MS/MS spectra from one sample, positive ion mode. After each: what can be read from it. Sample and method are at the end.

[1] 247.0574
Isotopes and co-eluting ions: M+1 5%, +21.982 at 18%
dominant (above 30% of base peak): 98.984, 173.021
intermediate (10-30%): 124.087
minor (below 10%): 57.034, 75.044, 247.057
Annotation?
Likely glycero-3-phospho-(1'-glycerol), O=P(O)(OCC(O)CO)OCC(O)CO (C6H15O8P, [M+H]+). Observed at 7.8 min. Collision energy 40.
Assigned peaks: 98.984: H4O4P+ | 173.021: C3H10O6P+ (loss of C3H6O2) | 247.057: precursor
Ranked candidates for C6H15O8P [M+H]+: glycero-3-phospho-(1'-glycerol), O=P(O)(OCC(O)CO)OCC(O)CO: 72% | O=P(O)(OCC(O)CO)OC(CO)CO: 4% | not listed: 24%

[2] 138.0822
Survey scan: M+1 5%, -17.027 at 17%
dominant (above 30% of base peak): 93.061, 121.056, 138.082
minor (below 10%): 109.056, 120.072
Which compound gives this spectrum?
The ion is C8H10NO+. The selected precursor is its M+2 isotope peak. Observed at 7.8 min. Collision energy 40.

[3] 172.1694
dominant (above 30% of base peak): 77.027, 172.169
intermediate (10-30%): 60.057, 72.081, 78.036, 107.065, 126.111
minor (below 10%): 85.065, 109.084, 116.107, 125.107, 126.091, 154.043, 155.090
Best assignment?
The ion is C10H22NO+. The spectrum may be mixed. Observed at 7.8 min. Collision energy 40.

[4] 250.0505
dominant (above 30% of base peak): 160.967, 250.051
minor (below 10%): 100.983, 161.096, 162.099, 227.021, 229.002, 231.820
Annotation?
Best ion formula, uncertain: C7H17KNO4S+. Another ion of the same compound would help confirm this. Observed at 7.8 min. Collision energy 40.
Assigned peaks: 100.983: C2H6KS+ | 160.967: C3H6KO3S+ (loss of C4H11NO) | 250.051: precursor

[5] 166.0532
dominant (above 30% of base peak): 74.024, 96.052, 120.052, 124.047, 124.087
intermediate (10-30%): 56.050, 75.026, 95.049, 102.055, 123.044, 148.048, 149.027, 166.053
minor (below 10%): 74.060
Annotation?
Best ion formula, uncertain: C5H12NO3S+. A better scan would help confirm this. Much of the strong signal is not assigned to this ion. The spectrum may be mixed. Observed at 7.8 min. Collision energy 40.

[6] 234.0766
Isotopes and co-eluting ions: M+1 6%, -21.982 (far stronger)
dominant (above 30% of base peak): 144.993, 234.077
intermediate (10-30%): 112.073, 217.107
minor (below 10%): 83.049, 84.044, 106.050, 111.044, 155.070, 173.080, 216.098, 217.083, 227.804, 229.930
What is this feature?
Likely formula C7H17NO4S ([M+Na]+, ion C7H17NNaO4S+). Class: Organic sulfonic acids and derivatives. Observed at 7.8 min. Collision energy 40.
Assigned peaks: 111.044: C6H7O2+ | 112.073: C4H11NNaO+ | 144.993: C3H6NaO3S+ (loss of C4H11NO) | 234.077: precursor
Ranked candidates for C7H17NO4S [M+Na]+: C[N+](C)(CCO)CCCS(=O)(=O)[O-]: 35% | not listed: 65%

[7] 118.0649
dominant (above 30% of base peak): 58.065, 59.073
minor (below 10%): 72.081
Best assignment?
The ion is C8H8N+. The spectrum may be mixed. Observed at 7.8 min. Collision energy 40.

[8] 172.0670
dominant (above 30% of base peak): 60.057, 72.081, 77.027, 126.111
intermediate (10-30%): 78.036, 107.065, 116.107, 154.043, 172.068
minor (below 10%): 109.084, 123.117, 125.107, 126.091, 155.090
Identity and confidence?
Fragments with one fitting formula: 126.091 C7H12NO+. No confident formula. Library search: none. The spectrum may be mixed. Observed at 7.8 min. Collision energy 40.

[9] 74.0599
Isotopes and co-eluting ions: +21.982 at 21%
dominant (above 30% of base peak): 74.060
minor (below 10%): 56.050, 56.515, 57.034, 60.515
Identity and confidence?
The ion is C3H8NO+. Possibly formed in the source. Observed at 7.8 min. Collision energy 40.
Assigned peaks: 56.050: C3H6N+ (loss of H2O) | 57.034: C3H5O+ (loss of NH3) | 74.060: precursor

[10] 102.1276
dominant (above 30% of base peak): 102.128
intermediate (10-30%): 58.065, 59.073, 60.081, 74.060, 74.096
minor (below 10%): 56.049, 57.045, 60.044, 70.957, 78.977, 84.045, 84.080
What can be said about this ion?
The ion is C6H16N+. Class: Organonitrogen compounds. The spectrum may be mixed. Observed at 7.8 min. Collision energy 40.
Assigned peaks: 58.065: C3H8N+ (loss of C3H8) | 60.081: C3H10N+ (loss of C3H6) | 74.096: C4H12N+ (loss of C2H4) | 102.128: precursor

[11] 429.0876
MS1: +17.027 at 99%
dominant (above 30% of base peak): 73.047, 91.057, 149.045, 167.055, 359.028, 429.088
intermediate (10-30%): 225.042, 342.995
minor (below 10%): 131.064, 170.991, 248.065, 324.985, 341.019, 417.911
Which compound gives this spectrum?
Reads as siloxane background ion. Observed at 7.8 min. Collision energy 40.

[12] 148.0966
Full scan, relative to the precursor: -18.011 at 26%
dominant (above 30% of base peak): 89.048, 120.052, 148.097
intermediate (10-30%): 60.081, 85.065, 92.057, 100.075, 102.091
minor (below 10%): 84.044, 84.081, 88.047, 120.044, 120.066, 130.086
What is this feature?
The ion is C6H14NO3+. Observed at 7.8 min. Collision energy 40.

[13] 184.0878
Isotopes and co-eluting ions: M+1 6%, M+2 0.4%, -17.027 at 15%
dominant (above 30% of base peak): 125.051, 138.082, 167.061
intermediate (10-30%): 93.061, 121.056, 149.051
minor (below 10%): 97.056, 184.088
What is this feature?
The ion is C9H12NO3+. The selected precursor is its M+2 isotope peak. Observed at 7.8 min. Collision energy 40.

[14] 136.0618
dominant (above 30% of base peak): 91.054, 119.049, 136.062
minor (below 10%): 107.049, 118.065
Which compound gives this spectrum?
Fragments with one fitting formula: 91.054 C7H7+. No confident formula. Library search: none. The spectrum may be mixed. Observed at 7.8 min. Collision energy 40.

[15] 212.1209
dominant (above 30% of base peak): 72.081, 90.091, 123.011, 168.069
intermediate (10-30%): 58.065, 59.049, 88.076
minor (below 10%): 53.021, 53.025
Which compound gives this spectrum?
Fragments with one fitting formula: 72.081 C4H10N+, 58.065 C3H8N+. No confident formula. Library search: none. The spectrum may be mixed. Observed at 7.8 min. Collision energy 40.

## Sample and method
MS platform: Thermo Q Exactive HF-X Orbitrap
Method: data-dependent MS/MS, positive mode
Run type: pooled QC
Sample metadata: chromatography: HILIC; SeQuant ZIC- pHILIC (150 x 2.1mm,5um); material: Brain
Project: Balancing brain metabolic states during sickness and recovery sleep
